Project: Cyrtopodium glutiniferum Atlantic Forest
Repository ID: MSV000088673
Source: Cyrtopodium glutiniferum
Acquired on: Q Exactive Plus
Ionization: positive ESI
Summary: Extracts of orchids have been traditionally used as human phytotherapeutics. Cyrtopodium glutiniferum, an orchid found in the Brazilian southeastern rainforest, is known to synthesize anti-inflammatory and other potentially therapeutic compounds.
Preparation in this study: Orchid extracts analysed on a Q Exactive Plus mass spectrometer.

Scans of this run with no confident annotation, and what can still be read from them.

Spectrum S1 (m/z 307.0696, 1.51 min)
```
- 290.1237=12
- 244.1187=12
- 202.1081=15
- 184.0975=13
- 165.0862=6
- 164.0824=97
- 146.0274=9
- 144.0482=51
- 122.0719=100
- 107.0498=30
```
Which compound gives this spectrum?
Small ions: 164.0824 C8H10N3O+, 122.0719 C6H8N3+, 107.0498 C7H7O+.

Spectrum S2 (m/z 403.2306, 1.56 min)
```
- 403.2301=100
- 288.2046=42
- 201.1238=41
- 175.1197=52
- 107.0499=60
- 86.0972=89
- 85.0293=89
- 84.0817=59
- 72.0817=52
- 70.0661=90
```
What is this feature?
Small ions: 107.0499 C7H7O+, 86.0972 C5H12N+, 85.0293 C4H5O2+, 84.0817 C5H10N+. Commonly read as 86.0972 (leucine or isoleucine immonium), 84.0817 (lysine or pipecolate immonium), though other structures fit.

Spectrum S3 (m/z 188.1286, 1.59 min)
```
- 188.1278=6 C9H18NO3+ precursor
- 143.1267=12
- 142.1232=100 C8H16NO+
- 124.1127=5 C8H14N+
- 86.0972=8 C5H12N+
- 86.0608=5 C4H8NO+
- 74.0609=30 C3H8NO+
- 69.0708=14 C5H9+
```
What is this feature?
Likely 4-methyl-2-(2-oxopropylamino)pentanoic acid, CC(=O)CNC(CC(C)C)C(=O)O or a close isomer (C9H17NO3, [M+H]+). Likely class: Carboxylic acids and derivatives. Confidence 0.73.
Chance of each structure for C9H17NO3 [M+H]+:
- 0.73 4-methyl-2-(2-oxopropylamino)pentanoic acid, CC(=O)CNC(CC(C)C)C(=O)O
- 0.06 CC(C)CC(NC(C)C=O)C(=O)O
- 0.21 other

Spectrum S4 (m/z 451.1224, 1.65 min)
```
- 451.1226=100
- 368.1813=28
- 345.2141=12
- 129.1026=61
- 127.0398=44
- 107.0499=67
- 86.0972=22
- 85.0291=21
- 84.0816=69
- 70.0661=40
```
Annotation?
Small ions: 129.1026 C6H13N2O+, 127.0398 C6H7O3+, 107.0499 C7H7O+, 86.0972 C5H12N+, 85.0291 C4H5O2+, 84.0816 C5H10N+. Commonly read as 86.0972 (leucine or isoleucine immonium), 84.0816 (lysine or pipecolate immonium), though other structures fit.

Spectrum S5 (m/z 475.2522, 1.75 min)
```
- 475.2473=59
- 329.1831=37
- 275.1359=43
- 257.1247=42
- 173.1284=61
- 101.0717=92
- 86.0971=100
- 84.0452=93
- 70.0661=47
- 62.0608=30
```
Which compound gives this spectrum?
Small ions: 101.0717 C4H9N2O+, 86.0971 C5H12N+, 84.0452 C4H6NO+, 62.0608 C2H8NO+. Commonly read as 86.0971 (leucine or isoleucine immonium), 84.0452 (glutamate or glutamine fragment), though other structures fit. Tentative formulas, best first: C19H35N6O8+ (87% of fragment height).

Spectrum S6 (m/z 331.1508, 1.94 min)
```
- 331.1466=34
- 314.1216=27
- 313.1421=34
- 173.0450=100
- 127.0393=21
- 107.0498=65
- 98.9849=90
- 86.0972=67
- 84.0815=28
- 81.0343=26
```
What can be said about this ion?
Mass differences fit H2O to 313.1421. Small ions: 127.0393 C6H7O3+, 107.0498 C7H7O+, 86.0972 C5H12N+, 84.0815 C5H10N+, 81.0343 C5H5O+. Commonly read as 86.0972 (leucine or isoleucine immonium), 84.0815 (lysine or pipecolate immonium), though other structures fit.

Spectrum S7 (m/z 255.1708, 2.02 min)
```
- 255.1708=100 C13H23N2O3+ precursor
- 210.1133=13 C11H16NO3+
- 169.0977=62 C8H13N2O2+
- 165.1392=23 C10H17N2+
- 126.0555=11 C6H8NO2+
- 123.0922=8 C7H11N2+
- 109.0767=12 C6H9N2+
- 95.0612=10 C5H7N2+
- 87.0448=21 C4H7O2+
- 82.0659=10 C5H8N+
```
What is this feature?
Ion formula probably C13H23N2O3+. Confidence 0.58.

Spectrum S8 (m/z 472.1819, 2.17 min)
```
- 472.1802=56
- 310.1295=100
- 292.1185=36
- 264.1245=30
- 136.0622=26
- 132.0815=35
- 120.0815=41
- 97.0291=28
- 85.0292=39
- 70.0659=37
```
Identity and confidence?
Mass differences fit C6H10O5 to 310.1295, C6H12O6 to 292.1185. Small ions: 136.0622 C5H6N5+, 132.0815 C9H10N+, 120.0815 C8H10N+, 97.0291 C5H5O2+, 85.0292 C4H5O2+, 70.0659 C4H8N+. Commonly read as 136.0622 (protonated adenine), 120.0815 (phenylalanine immonium), 70.0659 (proline immonium), though other structures fit.

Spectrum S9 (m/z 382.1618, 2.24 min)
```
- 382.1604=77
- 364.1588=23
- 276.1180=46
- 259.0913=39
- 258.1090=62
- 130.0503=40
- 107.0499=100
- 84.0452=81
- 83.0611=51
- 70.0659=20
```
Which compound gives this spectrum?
Small ions: 130.0503 C5H8NO3+, 107.0499 C7H7O+, 84.0452 C4H6NO+, 83.0611 C4H7N2+, 70.0659 C4H8N+. Commonly read as 84.0452 (glutamate or glutamine fragment), 70.0659 (proline immonium), though other structures fit.

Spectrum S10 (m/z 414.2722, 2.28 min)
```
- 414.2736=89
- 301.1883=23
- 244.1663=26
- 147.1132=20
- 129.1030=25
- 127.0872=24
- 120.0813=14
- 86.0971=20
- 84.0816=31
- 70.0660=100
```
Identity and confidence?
Small ions: 147.1132 C6H15N2O2+, 129.1030 C6H13N2O+, 127.0872 C6H11N2O+, 120.0813 C8H10N+, 86.0971 C5H12N+, 84.0816 C5H10N+. Commonly read as 86.0971 (leucine or isoleucine immonium), 84.0816 (lysine or pipecolate immonium), though other structures fit.

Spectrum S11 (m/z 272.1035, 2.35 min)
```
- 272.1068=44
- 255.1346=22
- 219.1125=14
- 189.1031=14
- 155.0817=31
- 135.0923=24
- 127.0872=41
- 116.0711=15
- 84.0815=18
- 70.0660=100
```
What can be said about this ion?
Small ions: 135.0923 C8H11N2+, 116.0711 C5H10NO2+, 84.0815 C5H10N+, 70.0660 C4H8N+. Commonly read as 84.0815 (lysine or pipecolate immonium), 70.0660 (proline immonium), though other structures fit.

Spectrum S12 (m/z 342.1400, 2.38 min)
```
- 283.0835=52
- 230.1150=42
- 178.0506=26 C9H8NO3+
- 163.0607=88 C6H11O5+
- 145.0500=52 C6H9O4+
- 127.0394=41 C6H7O3+
- 85.0293=100 C4H5O2+
- 81.0455=42
- 70.0660=95
- 69.0343=24 C4H5O+
```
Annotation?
The ion is C12H24NO10+. A better scan would help confirm this. Confidence 0.97.

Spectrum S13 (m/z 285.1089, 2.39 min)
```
- 267.1348=36
- 250.0716=83 C12H12NO5+
- 232.0612=37 C12H10NO4+
- 225.0874=43 C10H13N2O4+
- 222.0768=37 C11H12NO4+
- 208.0608=69 C10H10NO4+
- 180.0661=65 C9H10NO3+
- 121.0653=42 C8H9O+
- 107.0497=87 C7H7O+
- 70.0660=100 C4H8N+
```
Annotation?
Ion formula probably C12H17N2O6+. Confidence 0.84.

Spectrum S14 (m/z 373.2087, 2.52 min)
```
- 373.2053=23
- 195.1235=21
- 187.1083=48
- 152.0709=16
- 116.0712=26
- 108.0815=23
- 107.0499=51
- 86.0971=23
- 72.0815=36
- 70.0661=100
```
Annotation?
Small ions: 116.0712 C5H10NO2+, 108.0815 C7H10N+, 107.0499 C7H7O+, 86.0971 C5H12N+, 72.0815 C4H10N+. Commonly read as 86.0971 (leucine or isoleucine immonium), though other structures fit.

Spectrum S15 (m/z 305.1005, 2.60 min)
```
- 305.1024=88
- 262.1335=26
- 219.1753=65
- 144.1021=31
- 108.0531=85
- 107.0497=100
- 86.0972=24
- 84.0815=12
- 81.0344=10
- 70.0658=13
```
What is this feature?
Small ions: 107.0497 C7H7O+, 86.0972 C5H12N+, 84.0815 C5H10N+, 81.0344 C5H5O+, 70.0658 C4H8N+. Commonly read as 86.0972 (leucine or isoleucine immonium), though other structures fit.

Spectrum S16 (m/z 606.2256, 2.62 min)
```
- 391.1246=100
- 205.0713=93 C8H13O6+
- 187.0608=96 C8H11O5+
- 145.0499=35 C6H9O4+
- 127.0396=69 C6H7O3+
- 109.0291=86 C6H5O2+
- 97.0292=38 C5H5O2+
- 85.0292=59 C4H5O2+
- 81.0343=43 C5H5O+
- 69.0343=36 C4H5O+
```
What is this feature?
Likely formula C22H36O18 ([M+NH4]+, ion C22H40NO18+). Likely class: Organooxygen compounds. Confidence 0.99.

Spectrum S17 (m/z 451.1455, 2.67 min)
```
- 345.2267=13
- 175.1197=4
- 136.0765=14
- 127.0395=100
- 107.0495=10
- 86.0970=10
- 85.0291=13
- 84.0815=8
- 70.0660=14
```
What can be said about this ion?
Mass differences fit C12H20O10 to 127.0395. Small ions: 136.0765 C8H10NO+, 127.0395 C6H7O3+, 107.0495 C7H7O+, 86.0970 C5H12N+, 85.0291 C4H5O2+, 84.0815 C5H10N+.

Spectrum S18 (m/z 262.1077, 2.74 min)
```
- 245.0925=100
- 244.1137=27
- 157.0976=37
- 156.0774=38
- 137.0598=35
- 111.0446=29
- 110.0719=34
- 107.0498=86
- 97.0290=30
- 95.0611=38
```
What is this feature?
Small ions: 157.0976 C7H13N2O2+, 156.0774 C6H10N3O2+, 111.0446 C6H7O2+, 110.0719 C5H8N3+, 107.0498 C7H7O+, 97.0290 C5H5O2+, 95.0611 C5H7N2+. Commonly read as 110.0719 (histidine immonium), though other structures fit.

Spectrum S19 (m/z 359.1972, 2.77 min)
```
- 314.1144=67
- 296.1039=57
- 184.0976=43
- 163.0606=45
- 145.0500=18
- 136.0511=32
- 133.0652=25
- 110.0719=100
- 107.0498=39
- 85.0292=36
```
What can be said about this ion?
Small ions: 133.0652 C9H9O+, 110.0719 C5H8N3+, 107.0498 C7H7O+, 85.0292 C4H5O2+. Commonly read as 110.0719 (histidine immonium), though other structures fit.

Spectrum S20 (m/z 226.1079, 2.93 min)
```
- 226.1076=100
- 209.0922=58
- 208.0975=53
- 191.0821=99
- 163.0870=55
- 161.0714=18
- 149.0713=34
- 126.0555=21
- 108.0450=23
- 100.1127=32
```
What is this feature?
Ion formula probably C11H16NO4+. Much of the strong signal is not assigned to this ion.

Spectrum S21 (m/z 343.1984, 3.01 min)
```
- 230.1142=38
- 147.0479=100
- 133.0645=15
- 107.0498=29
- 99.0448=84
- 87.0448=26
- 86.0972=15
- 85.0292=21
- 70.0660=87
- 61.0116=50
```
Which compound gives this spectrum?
Small ions: 107.0498 C7H7O+, 99.0448 C5H7O2+, 87.0448 C4H7O2+, 86.0972 C5H12N+, 85.0292 C4H5O2+, 70.0660 C4H8N+. Commonly read as 86.0972 (leucine or isoleucine immonium), 70.0660 (proline immonium), though other structures fit.

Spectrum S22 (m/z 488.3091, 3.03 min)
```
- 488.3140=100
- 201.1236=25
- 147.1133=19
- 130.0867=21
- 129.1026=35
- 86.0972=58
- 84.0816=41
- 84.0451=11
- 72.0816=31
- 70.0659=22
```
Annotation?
Small ions: 147.1133 C6H15N2O2+, 130.0867 C6H12NO2+, 129.1026 C6H13N2O+, 86.0972 C5H12N+, 84.0816 C5H10N+, 84.0451 C4H6NO+, 72.0816 C4H10N+, 70.0659 C4H8N+. Commonly read as 86.0972 (leucine or isoleucine immonium), 84.0816 (lysine or pipecolate immonium), 84.0451 (glutamate or glutamine fragment), though other structures fit. Tentative formulas, best first: C22H42N5O7+ (79% of fragment height).

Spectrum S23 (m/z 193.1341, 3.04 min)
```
- 193.1342=100 C11H17N2O+ precursor
- 176.0712=1
- 166.0865=1
- 149.1076=1 C9H13N2+
- 148.0761=1 C9H10NO+
- 136.1006=3 C8H12N2+•
- 135.0922=13 C8H11N2+
- 135.0449=2
- 98.0608=3 C5H8NO+
- 91.0549=2 C7H7+
```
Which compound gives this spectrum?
Likely formula C11H16N2O ([M+H]+, ion C11H17N2O+). Confidence 0.74.
Chance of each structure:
- 0.20 4-(3,5,6-trimethylpyrazin-2-yl)butan-2-one, CC(=O)CCc1nc(C)c(C)nc1C as [M+H]+
- 0.07 4-[6-(dimethylamino)-3-pyridinyl]butan-2-one, CC(=O)CCc1ccc(N(C)C)nc1 as [M+H]+
- 0.06 (4-acetamidophenyl)-trimethylazanium, CC(=O)Nc1ccc([N+](C)(C)C)cc1 as [M]+
- 0.67 other

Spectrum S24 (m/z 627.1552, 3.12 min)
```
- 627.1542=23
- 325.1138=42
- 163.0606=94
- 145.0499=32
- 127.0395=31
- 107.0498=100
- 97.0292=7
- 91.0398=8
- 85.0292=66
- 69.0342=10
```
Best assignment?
Small ions: 127.0395 C6H7O3+, 107.0498 C7H7O+, 97.0292 C5H5O2+, 91.0398 C3H7O3+, 85.0292 C4H5O2+, 69.0342 C4H5O+.

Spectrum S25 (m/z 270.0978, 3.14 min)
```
- 270.0975=60 C12H16NO6+ precursor
- 254.1022=31
- 253.1186=30
- 252.0331=41
- 210.1127=38
- 206.0275=72
- 205.0979=58
- 162.0919=43 C10H12NO+
- 126.0556=31 C6H8NO2+
- 81.0343=100 C5H5O+
```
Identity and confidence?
Ion formula probably C12H16NO6+. Confidence 0.84.

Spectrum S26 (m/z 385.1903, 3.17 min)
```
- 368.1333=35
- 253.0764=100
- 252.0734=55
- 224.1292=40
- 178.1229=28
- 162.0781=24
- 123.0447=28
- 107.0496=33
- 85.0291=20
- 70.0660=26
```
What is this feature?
Small ions: 162.0781 C7H8N5+, 123.0447 C7H7O2+, 107.0496 C7H7O+, 85.0291 C4H5O2+, 70.0660 C4H8N+. Commonly read as 70.0660 (proline immonium), though other structures fit.

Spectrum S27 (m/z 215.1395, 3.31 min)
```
- 198.0768=100
- 170.0818=21 C8H12NO3+
- 137.0713=9 C7H9N2O+
- 124.0762=10 C7H10NO+
- 116.0711=13 C5H10NO2+
- 101.0241=11 C4H5O3+
- 86.0972=19 C5H12N+
- 84.0452=20 C4H6NO+
- 81.0343=15 C5H5O+
- 70.0660=34 C4H8N+
```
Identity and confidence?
Ion formula probably C10H19N2O3+. Confidence 0.86.

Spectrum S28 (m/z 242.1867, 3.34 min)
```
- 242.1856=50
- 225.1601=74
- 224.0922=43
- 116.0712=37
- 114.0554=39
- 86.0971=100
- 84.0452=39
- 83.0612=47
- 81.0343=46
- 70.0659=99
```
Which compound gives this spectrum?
Mass differences fit NH3 to 225.1601. Tentative formulas, best first: C12H24N3O2+ (59% of fragment height). Top candidate: [M+H]+ of C12H23N3O2. Assuming C12H24N3O2+: peaks explained: 225.1601 C12H21N2O2+, 116.0712 C5H10NO2+, 114.0554 C5H8NO2+, 86.0971 C5H12N+, 84.0452 C4H6NO+, 83.0612 C4H7N2+, 81.0343 C5H5O+, 70.0659 C4H8N+.

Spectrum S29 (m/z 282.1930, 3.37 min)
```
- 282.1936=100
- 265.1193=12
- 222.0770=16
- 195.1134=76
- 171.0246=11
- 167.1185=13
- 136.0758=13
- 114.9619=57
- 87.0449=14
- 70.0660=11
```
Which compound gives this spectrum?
Small ions: 167.1185 C9H15N2O+, 70.0660 C4H8N+.

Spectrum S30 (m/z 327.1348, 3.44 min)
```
- 310.1283=8
- 221.0927=30 C11H13N2O3+
- 175.0872=25 C10H11N2O+
- 174.9926=19
- 158.0605=13 C10H8NO+
- 130.0656=10 C9H8N+
- 116.0711=13 C5H10NO2+
- 107.0498=46 C7H7O+
- 98.9849=100
- 70.0660=15 C4H8N+
```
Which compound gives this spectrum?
Likely formula C18H18N2O4 ([M+H]+, ion C18H19N2O4+). Confidence 0.92.

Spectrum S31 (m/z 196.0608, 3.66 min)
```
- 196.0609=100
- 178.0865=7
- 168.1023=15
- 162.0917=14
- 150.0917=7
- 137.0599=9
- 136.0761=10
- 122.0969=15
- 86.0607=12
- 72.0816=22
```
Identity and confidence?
Likely formula C9H9NO4 ([M+H]+, ion C9H10NO4+).

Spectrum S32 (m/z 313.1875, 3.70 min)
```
- 313.1874=64 C14H25N4O4+ precursor
- 295.1776=67 C14H23N4O3+
- 277.1667=25 C14H21N4O2+
- 265.1666=15 C13H21N4O2+
- 224.1398=20 C11H18N3O2+
- 206.1293=54 C11H16N3O+
- 194.1293=100 C10H16N3O+
- 135.1020=65 C6H15O3+
- 134.0968=18 C9H12N+
- 73.0657=27 C4H9O+
```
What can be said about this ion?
Ion formula probably C14H25N4O4+. Confidence 0.65.

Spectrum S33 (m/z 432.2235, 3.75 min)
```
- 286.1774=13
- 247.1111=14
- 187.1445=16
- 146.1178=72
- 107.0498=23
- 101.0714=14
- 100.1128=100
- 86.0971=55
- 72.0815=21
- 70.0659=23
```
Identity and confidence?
Small ions: 107.0498 C7H7O+, 101.0714 C4H9N2O+, 100.1128 C6H14N+, 86.0971 C5H12N+, 72.0815 C4H10N+, 70.0659 C4H8N+. Commonly read as 86.0971 (leucine or isoleucine immonium), 70.0659 (proline immonium), though other structures fit.

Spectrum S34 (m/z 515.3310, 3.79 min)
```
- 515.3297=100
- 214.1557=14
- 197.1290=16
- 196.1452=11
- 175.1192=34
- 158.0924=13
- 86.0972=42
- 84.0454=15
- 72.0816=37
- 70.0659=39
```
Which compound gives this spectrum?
Small ions: 86.0972 C5H12N+, 72.0816 C4H10N+, 70.0659 C4H8N+. Commonly read as 86.0972 (leucine or isoleucine immonium), 70.0659 (proline immonium), though other structures fit.
